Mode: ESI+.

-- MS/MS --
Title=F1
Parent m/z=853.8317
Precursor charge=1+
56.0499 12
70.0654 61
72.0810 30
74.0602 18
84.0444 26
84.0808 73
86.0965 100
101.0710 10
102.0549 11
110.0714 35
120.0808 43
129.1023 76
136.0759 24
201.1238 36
By mass alone: 86.0965 C5H12N+, 84.0808 C5H10N+, 70.0654 C4H8N+. It comes off at 3.7 min.

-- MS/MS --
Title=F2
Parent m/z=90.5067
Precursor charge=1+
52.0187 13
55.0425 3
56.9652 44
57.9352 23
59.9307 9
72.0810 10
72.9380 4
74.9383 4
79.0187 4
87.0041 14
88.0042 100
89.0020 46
Unknown. It comes off at 5.2 min.

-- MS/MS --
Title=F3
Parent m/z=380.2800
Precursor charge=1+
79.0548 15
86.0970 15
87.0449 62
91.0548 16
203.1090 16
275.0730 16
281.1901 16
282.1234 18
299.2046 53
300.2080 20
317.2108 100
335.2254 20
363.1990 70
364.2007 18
Main product ions: 317.2108 C20H29O3+, 87.0449 C4H7O2+. Best ion formula, uncertain: C22H38NO4+. Confidence 0.82. It comes off at 4.8 min.

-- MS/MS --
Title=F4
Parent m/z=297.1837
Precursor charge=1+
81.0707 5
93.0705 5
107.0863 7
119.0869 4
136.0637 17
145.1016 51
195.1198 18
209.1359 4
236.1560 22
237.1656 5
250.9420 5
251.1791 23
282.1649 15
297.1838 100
Best ion formula, uncertain: C20H25O2+. Another ion of the same compound would help confirm this. Confidence 0.86. It comes off at 3.9 min.

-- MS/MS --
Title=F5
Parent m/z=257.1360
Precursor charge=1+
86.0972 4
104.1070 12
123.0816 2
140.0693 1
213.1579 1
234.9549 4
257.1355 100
By mass alone: 104.1070 C5H14NO+. It comes off at 2.7 min.

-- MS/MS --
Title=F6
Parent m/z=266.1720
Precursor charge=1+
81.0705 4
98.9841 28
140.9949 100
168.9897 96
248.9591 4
Ion formula C13H25NNaO3+; adduct and structure open. Another ion of the same compound would help confirm this. It comes off at 3.8 min.

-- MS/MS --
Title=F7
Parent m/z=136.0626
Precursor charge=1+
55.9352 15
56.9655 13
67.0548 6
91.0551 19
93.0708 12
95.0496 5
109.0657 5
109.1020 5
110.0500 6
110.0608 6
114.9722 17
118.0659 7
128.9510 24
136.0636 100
By mass alone: 95.0496 C6H7O+, 91.0551 C7H7+, 67.0548 C5H7+. It comes off at 2.9 min.

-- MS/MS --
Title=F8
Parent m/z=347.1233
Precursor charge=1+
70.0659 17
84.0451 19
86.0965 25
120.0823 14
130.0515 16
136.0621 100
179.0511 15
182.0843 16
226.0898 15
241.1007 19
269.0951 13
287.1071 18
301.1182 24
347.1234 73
Neutral losses: CH2O2 to 301.1182. By mass alone: 86.0965 C5H12N+, 84.0451 C4H6NO+, 70.0659 C4H8N+. It comes off at 2.3 min.

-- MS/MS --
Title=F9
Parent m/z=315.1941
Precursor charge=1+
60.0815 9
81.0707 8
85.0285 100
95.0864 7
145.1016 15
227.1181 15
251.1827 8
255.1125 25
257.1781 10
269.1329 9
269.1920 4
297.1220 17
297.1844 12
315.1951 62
Ion formula C20H27O3+; adduct and structure open. A better scan would help confirm this. Confidence 0.97. It comes off at 3.9 min.
Chance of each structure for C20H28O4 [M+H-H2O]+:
- 0.16 CC(C)(O)c1ccc2c(c1)C(O)CC1C(C)(C(=O)O)CCCC21C
- 0.03 CC(C)(O)c1ccc2c(c1)CCC1C(C)(C(=O)O)CCC(O)C21C
- 0.81 other

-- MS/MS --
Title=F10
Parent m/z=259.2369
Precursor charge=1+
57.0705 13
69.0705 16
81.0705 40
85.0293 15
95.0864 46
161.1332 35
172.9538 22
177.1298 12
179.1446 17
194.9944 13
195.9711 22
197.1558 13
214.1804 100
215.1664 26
Best ion formula, uncertain: C14H31N2O2+. Confidence 0.65. It comes off at 3.7 min.

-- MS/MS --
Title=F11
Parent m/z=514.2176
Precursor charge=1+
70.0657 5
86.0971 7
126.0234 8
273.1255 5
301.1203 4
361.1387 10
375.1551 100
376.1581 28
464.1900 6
By mass alone: 86.0971 C5H12N+, 70.0657 C4H8N+. It comes off at 3.3 min.

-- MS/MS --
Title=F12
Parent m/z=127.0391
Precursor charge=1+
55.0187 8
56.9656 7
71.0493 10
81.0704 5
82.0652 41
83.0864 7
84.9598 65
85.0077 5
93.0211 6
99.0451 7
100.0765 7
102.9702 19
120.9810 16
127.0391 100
Ion formula C6H7O3+; adduct and structure open. Another ion of the same compound would help confirm this. Some main peaks are unassigned, so the spectrum may be mixed. It comes off at 4.0 min.

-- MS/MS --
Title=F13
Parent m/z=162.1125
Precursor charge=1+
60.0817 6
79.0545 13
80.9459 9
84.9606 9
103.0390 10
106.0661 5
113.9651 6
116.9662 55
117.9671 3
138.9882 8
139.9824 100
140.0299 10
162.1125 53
Fragment formulas: 103.0390 C4H7O3+, 79.0545 C6H7+, 60.0817 C3H10N+. Ion formula C7H16NO3+; adduct and structure open. Some main peaks are unassigned, so the spectrum may be mixed. It comes off at 3.1 min.

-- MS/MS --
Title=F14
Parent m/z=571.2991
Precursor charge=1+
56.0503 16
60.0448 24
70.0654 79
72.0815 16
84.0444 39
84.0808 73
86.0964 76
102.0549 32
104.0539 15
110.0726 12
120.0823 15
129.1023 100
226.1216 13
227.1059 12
Candidate ion formulas, none certain: C29H44N2NaO8+, score 0.11. By mass alone: 86.0964 C5H12N+, 84.0808 C5H10N+, 70.0654 C4H8N+. It comes off at 2.3 min.

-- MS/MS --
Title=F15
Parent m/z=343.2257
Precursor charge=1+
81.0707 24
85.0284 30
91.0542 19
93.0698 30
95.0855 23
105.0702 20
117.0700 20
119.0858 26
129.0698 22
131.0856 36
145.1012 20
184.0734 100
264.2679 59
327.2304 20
By mass alone: 131.0856 C10H11+, 93.0698 C7H9+, 85.0284 C4H5O2+. It comes off at 5.0 min.

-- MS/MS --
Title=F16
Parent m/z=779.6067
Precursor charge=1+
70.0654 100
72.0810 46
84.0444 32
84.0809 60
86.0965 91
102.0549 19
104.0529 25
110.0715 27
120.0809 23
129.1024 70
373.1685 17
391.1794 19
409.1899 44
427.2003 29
By mass alone: 86.0965 C5H12N+, 84.0809 C5H10N+, 70.0654 C4H8N+. It comes off at 3.4 min.

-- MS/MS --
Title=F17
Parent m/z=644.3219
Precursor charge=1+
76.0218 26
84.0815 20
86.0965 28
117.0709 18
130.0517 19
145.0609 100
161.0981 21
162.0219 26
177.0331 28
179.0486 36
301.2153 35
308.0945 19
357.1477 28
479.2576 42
Likely formula C30H49N3O10S ([M+H]+, ion C30H50N3O10S+). Confidence 0.88. It comes off at 3.8 min.
Chance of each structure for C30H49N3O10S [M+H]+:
- 0.42 CCCCCC=CCC(O)C(C=CC(O)CC=CCCCC(=O)O)SCC(NC(=O)CCC(N)C(=O)O)C(=O)NCC(=O)O
- 0.04 hepoxilin A3-C (14R), CCCCCC(O)C(C=CC(O)CC=CCC=CCCCC(=O)O)SCC(NC(=O)CCC(N)C(=O)O)C(=O)NCC(=O)O
- 0.04 S-(Prostaglanding A1)-glutathione, CCCCCC(O)C=CC1C(SCC(NC(=O)CCC(N)C(=O)O)C(=O)NCC(=O)O)CC(=O)C1CCCCCCC(=O)O
- 0.04 11,12-dihydro-(12R)-hydroxyleukotriene C4, CCCCCC=CCC(O)CC=CC=CC(SCC(NC(=O)CCC(N)C(=O)O)C(=O)NCC(=O)O)C(O)CCCC(=O)O
- 0.46 other

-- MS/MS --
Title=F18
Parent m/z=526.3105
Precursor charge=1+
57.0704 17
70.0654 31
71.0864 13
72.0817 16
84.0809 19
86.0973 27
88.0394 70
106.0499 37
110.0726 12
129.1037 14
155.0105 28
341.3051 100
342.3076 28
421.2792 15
Probably LPS 18:0, C24H48NO9P, as [M+H]+. Confidence 0.86. It comes off at 3.0 min.

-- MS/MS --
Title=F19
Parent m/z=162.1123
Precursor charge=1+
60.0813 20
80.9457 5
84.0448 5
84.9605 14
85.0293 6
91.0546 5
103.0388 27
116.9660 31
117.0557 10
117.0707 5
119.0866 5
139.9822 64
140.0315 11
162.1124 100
Ion formula C7H16NO3+; adduct and structure open. It comes off at 4.3 min.

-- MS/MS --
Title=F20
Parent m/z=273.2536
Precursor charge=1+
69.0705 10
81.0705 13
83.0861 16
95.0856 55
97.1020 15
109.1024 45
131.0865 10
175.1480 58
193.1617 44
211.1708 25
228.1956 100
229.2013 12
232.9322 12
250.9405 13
Candidate ion formulas, none certain: C15H33N2O2+, score 0.18. Neutral losses: C2H7N to 228.1956. By mass alone: 97.1020 C7H13+, 95.0856 C7H11+, 83.0861 C6H11+. It comes off at 4.2 min.

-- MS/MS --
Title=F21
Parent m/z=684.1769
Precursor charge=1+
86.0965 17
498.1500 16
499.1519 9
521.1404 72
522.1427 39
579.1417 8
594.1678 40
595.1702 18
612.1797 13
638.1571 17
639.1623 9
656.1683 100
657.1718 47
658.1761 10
By mass alone: 86.0965 C5H12N+. It comes off at 4.8 min.

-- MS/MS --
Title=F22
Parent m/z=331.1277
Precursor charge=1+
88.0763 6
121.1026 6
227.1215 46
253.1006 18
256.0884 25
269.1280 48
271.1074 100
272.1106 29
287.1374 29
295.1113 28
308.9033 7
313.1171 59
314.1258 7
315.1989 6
Best ion formula, uncertain: C17H19N2O5+. This spectrum alone may not be enough to confirm it. Confidence 0.67. It comes off at 3.7 min.

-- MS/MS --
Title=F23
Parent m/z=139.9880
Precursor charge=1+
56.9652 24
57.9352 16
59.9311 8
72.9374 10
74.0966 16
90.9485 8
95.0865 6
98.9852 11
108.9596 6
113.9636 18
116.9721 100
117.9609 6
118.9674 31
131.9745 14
Likely inorganic or metal-containing ion. Confidence 0.80. It comes off at 4.3 min.

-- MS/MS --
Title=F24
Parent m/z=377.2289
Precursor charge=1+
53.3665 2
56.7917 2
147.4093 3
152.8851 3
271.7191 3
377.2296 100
Best ion formula, uncertain: C20H34NaO5+. Another ion of the same compound would help confirm this. It comes off at 4.6 min.

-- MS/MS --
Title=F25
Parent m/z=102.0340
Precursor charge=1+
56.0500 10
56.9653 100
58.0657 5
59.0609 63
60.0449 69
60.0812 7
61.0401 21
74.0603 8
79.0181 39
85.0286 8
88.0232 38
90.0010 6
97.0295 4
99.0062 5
No confident match or formula. It comes off at 5.3 min.

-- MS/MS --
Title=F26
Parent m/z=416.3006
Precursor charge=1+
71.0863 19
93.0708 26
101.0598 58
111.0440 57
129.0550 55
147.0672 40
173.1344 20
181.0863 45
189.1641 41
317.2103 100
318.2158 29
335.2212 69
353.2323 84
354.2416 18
Fragments: 353.2323 C20H33O5+, 335.2212 C20H31O4+, 317.2103 C20H29O3+, 101.0598 C5H9O2+. Best ion formula, uncertain: C22H42NO6+. Confidence 0.82. It comes off at 3.4 min.

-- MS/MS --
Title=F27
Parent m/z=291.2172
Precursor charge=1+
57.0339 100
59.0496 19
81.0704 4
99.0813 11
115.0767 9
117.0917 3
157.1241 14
Tentatively C=CCOCC(C)OCC(C)OCC(C)OCC(C)O or a related isomer (C15H30O5, [M+H]+). Confidence 0.51. It comes off at 3.8 min.
Chance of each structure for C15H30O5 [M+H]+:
- 0.40 C=CCOCC(C)OCC(C)OCC(C)OCC(C)O
- 0.18 2-[2-[2-(2-prop-2-enoxypropoxy)propoxy]propoxy]propan-1-ol, C=CCOC(C)COC(C)COC(C)COC(C)CO
- 0.42 other

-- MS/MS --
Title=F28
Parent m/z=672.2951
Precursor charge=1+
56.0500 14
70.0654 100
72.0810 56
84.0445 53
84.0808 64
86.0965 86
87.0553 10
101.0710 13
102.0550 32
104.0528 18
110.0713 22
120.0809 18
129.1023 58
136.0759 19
By mass alone: 86.0965 C5H12N+, 84.0808 C5H10N+, 70.0654 C4H8N+. It comes off at 3.1 min.

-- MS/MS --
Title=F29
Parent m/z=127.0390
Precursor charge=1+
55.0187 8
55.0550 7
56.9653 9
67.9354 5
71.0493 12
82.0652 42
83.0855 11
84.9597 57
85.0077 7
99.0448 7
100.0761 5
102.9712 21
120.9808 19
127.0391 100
Ion formula C6H7O3+; adduct and structure open. Another ion of the same compound would help confirm this. Some main peaks are unassigned, so the spectrum may be mixed. It comes off at 4.6 min.

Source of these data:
Species: Mus musculus
Instrument: Q-Exactive
Preparation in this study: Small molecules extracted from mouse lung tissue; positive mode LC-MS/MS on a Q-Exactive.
Treatment: intermittent hypoxia/hypercapnia (IHH)
Time: 4 weeks
Setting: In chamber
Latitude and longitude as deposited: 32.84 N, 117.26 W
Material: lung tissue
Medium: high-fat diet
Method: positive mode LC-MS/MS, Q-Exactive
Genotype: LDLR knockout
Title: Mouse Lung Tissue Extract
